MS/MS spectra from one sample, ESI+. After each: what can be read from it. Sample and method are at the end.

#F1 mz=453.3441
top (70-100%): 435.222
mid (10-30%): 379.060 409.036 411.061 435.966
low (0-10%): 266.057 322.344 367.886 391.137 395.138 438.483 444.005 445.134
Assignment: Ion formula C24H45N4O4+; adduct and structure open. A better scan would help confirm this. Much of the strong signal is not assigned to this ion. RT = 3.8 min

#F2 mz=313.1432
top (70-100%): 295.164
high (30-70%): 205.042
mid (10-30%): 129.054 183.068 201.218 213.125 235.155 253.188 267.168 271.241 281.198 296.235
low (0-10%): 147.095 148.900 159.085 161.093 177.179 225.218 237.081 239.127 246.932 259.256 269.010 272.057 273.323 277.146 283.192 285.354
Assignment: Tentative composition C19H21O4+. A better scan would help confirm this. Much of the strong signal is not assigned to this ion. RT = 5.3 min

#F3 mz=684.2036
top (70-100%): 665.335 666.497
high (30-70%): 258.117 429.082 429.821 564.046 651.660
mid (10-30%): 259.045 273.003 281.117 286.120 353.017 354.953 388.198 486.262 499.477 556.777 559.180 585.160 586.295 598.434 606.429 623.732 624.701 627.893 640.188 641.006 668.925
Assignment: Likely siloxane background ion. A better scan would help confirm this. Confidence 0.93. RT = 2.6 min

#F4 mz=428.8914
top (70-100%): 98.984
high (30-70%): 208.953 [C3H8Cl2O4P+]
mid (10-30%): 318.922
low (0-10%): 341.017 359.028
Assignment: Likely Tris(1,3-dichloro-2-propyl) phosphate, O=P(OC(CCl)CCl)(OC(CCl)CCl)OC(CCl)CCl or a close isomer (C9H15Cl6O4P, [M+H]+). Likely class: Organic phosphoric acids and derivatives. Confidence 0.77. RT = 3.9 min.
Candidates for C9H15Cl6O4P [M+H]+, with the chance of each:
  Tris(1,3-dichloro-2-propyl) phosphate, O=P(OC(CCl)CCl)(OC(CCl)CCl)OC(CCl)CCl 0.40
  none of these 0.60

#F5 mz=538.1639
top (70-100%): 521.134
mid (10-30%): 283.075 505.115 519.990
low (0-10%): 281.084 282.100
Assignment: Formula candidates: C30H24N3O7+ (score 0.09, explains 58%). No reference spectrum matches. RT = 0.9 min

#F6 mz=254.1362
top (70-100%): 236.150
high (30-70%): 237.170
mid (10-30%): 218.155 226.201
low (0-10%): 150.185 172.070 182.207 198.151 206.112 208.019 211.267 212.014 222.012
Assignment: Tentative composition C11H21NNaO4+. Another ion of the same compound would help confirm this. Much of the strong signal is not assigned to this ion. RT = 4.8 min

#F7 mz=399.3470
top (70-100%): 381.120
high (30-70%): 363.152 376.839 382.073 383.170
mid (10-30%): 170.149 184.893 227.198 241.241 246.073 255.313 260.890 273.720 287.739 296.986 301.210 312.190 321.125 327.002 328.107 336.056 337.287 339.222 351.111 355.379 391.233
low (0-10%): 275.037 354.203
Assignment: Ion formula C24H47O4+; adduct and structure open. A better scan would help confirm this. Much of the strong signal is not assigned to this ion. RT = 2.6 min

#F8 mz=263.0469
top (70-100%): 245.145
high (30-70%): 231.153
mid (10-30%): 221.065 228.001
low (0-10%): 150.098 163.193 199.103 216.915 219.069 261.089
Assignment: Tentative composition C13H12O4P+. A better scan would help confirm this. RT = 2.7 min

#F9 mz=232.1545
top (70-100%): 107.070 [C4H11O3+] 170.118 [C9H16NO2+]
high (30-70%): 157.101 174.128
mid (10-30%): 109.005 129.070 [C10H9+] 170.997 173.096 194.118 214.123 214.180
low (0-10%): 101.061 143.106 [C8H15O2+] 190.915 200.107 202.112 215.103
Assignment: Ion formula C11H22NO4+; adduct and structure open. A better scan would help confirm this. Confidence 0.92. RT = 4.7 min

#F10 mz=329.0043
top (70-100%): 252.963 [C8H8KNO2S2+•]
high (30-70%): 250.922
mid (10-30%): 311.099
low (0-10%): 174.956 208.998 269.194
Assignment: Tentative composition C10H14KN2O4S2+. A better scan would help confirm this. Confidence 0.56. RT = 2.1 min

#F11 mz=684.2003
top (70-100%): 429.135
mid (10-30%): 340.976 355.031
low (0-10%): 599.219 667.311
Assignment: Likely siloxane background ion. A better scan would help confirm this. Confidence 0.93. RT = 5.3 min

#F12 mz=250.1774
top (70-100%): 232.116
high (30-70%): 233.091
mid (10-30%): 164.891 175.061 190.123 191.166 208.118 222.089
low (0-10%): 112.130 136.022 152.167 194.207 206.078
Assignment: Ion formula C13H25NNaO2+; adduct and structure open. Another ion of the same compound would help confirm this. Much of the strong signal is not assigned to this ion. RT = 5.7 min

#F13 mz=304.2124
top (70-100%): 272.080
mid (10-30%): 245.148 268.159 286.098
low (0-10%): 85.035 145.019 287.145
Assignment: Ion formula C15H30NO5+; adduct and structure open. A better scan would help confirm this. Much of the strong signal is not assigned to this ion. RT = 3.8 min

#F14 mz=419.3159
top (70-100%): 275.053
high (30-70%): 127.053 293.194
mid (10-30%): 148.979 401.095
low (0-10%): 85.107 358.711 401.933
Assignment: Tentative composition C26H43O4+. A better scan would help confirm this. Much of the strong signal is not assigned to this ion. RT = 4.5 min

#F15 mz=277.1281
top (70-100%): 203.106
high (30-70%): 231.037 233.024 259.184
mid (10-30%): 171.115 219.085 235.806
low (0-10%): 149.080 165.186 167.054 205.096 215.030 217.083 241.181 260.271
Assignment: Tentative composition C12H21O7+. A better scan would help confirm this. Much of the strong signal is not assigned to this ion. RT = 1.1 min

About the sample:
Source: Homo sapiens
Acquired on: LTQ Orbitrap Velos
Extract: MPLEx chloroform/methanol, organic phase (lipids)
Material: cultured lung cells, lipid extract
Time: 12 h
Method: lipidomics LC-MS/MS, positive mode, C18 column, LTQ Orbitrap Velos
Strain: Calu-3
Treatment: pandemic H1N1 influenza virus (Cal04)
Dataset: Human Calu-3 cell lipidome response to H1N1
